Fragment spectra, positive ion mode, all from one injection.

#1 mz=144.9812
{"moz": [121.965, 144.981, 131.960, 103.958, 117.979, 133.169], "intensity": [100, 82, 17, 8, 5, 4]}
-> Reads as inorganic or metal-containing ion. RT 8.4 min.

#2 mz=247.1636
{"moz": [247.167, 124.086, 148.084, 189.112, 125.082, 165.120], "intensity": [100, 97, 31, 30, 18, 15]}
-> Tentative composition C12H19N6+. This scan alone may not settle the call. RT 8.4 min.
Fragment ions: 124.086 C6H10N3+ | 125.082 C5H9N4+ | 189.112 C10H13N4+ | 247.167 C12H19N6+ (precursor)

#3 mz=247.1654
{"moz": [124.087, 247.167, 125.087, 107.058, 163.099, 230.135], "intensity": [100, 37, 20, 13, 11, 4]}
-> Composition C12H19N6+; not identified further. This scan alone may not settle the call. RT 8.5 min.
Fragment ions: 107.058 C6H7N2+ | 124.087 C6H10N3+ | 163.099 C8H11N4+ | 247.167 C12H19N6+ (precursor)

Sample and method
Species: Staphylococcus aureus
MS platform: maXis
Preparation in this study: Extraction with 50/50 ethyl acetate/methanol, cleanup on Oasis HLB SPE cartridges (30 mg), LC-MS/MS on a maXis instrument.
Clinical group: atopic dermatitis
Extract: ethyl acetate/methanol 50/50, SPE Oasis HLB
Material: bacterial isolate extract
Dataset: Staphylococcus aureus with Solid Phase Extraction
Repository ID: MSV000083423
